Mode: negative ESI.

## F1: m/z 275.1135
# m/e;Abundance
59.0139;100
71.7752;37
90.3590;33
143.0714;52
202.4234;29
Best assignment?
Best ion formula, uncertain: C12H19O7-. This scan alone may not settle the call. Confidence 0.90. The spectrum may be mixed. Elutes at 2.3 min. CE 30.
Peak formulas, by exact mass: m/z 143.0714 C7H11O3- (C5H8O4 lost); m/z 59.0139 C2H3O2-

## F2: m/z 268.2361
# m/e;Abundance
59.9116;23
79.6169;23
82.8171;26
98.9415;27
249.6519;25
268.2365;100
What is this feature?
Best ion formula, uncertain: C17H31O2-. What was isolated is the M+1 isotope of that ion. Elutes at 2.4 min. CE 30.

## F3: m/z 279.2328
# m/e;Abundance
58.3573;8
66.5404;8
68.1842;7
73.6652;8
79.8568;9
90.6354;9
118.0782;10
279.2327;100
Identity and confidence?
Composition C18H31O2-; not identified further. This ion alone may not settle the call. Elutes at 2.4 min. CE 30.

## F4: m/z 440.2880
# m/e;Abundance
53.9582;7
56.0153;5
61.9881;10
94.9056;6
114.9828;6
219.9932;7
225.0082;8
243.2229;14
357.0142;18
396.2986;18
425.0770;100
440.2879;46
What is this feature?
Composition C28H39O4-; not identified further. What was isolated is the M+1 isotope of that ion. Elutes at 2.3 min. CE 30.

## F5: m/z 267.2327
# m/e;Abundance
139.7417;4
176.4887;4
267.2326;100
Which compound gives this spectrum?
Composition C17H31O2-; not identified further. This scan alone may not settle the call. Elutes at 2.4 min. CE 30.

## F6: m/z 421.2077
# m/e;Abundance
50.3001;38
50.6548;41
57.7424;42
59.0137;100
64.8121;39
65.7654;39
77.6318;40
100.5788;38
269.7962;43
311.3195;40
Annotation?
Best ion formula, uncertain: C19H33O10-. This scan alone may not settle the call. Much of the strong signal is not assigned to this ion. The spectrum may be mixed. Elutes at 2.3 min. CE 30.

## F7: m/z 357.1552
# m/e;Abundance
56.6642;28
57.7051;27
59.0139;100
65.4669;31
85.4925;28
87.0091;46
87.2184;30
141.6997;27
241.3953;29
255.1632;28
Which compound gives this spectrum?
Best ion formula, uncertain: C17H25O8-. Much of the strong signal is not assigned to this ion. The spectrum may be mixed. Elutes at 2.3 min. CE 30.

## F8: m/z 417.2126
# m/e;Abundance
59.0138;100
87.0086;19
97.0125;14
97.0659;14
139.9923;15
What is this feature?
Composition C20H33O9-; not identified further. This scan alone may not settle the call. Confidence 0.96. Elutes at 2.4 min. CE 30.
Peak formulas, by exact mass: m/z 97.0659 C6H9O-; m/z 87.0086 C3H3O3-; m/z 59.0138 C2H3O2-

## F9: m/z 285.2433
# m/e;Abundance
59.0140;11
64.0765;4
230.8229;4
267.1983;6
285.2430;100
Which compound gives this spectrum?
Best ion formula, uncertain: C17H33O3-. This scan alone may not settle the call. Elutes at 2.3 min. CE 30.

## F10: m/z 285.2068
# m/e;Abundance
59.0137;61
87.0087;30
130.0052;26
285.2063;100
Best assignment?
C16H29O4-; most likely C16H30O4 as [M-H]-. No structure assigned. Confidence 0.74. The spectrum may be mixed. Elutes at 2.4 min. CE 30.
Peak formulas, by exact mass: m/z 285.2063 precursor; m/z 87.0087 C3H3O3- (C13H26O lost); m/z 59.0137 C2H3O2-

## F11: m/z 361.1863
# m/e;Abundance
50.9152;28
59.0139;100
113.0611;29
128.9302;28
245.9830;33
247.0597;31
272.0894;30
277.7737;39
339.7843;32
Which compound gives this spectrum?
Best ion formula, uncertain: C17H29O8-. The spectrum may be mixed. Elutes at 2.3 min. CE 30.

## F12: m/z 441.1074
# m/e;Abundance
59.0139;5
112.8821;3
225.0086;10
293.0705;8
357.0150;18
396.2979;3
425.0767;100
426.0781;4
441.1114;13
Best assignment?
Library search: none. Candidate ion formulas, none certain: C16H27O10P2- (81% of fragment height). If right, neutral C16H28O10P2, [M-H]-. If C16H27O10P2-: fragments: 425.0767 C15H23O10P2-, 357.0150 C10H15O10P2-, 293.0705 C11H19O5P2-, 225.0086 C6H11O5P2-, 59.0139 C2H3O2-. Elutes at 2.3 min. CE 30.

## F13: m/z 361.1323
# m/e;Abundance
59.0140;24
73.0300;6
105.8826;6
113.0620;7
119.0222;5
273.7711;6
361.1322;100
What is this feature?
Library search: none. Candidate ion formulas, none certain: C18H22N2O4P- (42% of fragment height). Elutes at 2.4 min. CE 30.

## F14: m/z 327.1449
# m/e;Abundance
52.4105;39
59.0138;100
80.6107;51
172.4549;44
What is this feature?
Composition C16H23O7-; not identified further. This scan alone may not settle the call. The spectrum may be mixed. Elutes at 2.3 min. CE 30.

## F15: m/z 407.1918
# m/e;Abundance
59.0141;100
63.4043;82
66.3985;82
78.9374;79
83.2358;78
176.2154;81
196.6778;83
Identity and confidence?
Composition C18H31O10-; not identified further. Much of the strong signal is not assigned to this ion. Elutes at 2.4 min. CE 30.

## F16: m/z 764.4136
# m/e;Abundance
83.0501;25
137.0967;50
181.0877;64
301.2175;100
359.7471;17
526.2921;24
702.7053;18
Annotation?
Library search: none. Formula: undetermined. Elutes at 2.3 min. CE 30.

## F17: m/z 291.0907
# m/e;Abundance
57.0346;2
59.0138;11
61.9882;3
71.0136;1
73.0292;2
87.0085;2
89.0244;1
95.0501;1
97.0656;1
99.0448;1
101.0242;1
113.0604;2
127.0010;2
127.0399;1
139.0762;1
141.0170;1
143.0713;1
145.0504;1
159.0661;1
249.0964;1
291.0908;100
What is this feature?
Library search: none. Formula: undetermined. Elutes at 2.4 min. CE 30.

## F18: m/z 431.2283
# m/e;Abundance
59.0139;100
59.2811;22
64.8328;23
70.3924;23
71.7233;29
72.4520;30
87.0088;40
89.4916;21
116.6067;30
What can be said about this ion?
Best ion formula, uncertain: C21H35O9-. Much of the strong signal is not assigned to this ion. Elutes at 2.3 min. CE 30.

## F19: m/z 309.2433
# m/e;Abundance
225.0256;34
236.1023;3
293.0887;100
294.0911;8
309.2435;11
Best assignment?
Best ion formula, uncertain: C19H33O3-. This ion alone may not settle the call. Much of the strong signal is not assigned to this ion. The spectrum may be mixed. Elutes at 2.3 min. CE 30.

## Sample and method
Sample origin: Caenorhabditis elegans
Instrument: Thermo Orbitrap ID-X Tribrid
Study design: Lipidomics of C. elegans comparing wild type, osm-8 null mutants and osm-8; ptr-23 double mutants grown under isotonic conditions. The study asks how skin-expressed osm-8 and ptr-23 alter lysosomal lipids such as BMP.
Method: negative mode lipidomics, C18
Genotype: wild type
Material: whole worms (day 1 adults)
Time: day 1 adult
Medium: NGM plates with OP50, 51 mM NaCl
Dataset: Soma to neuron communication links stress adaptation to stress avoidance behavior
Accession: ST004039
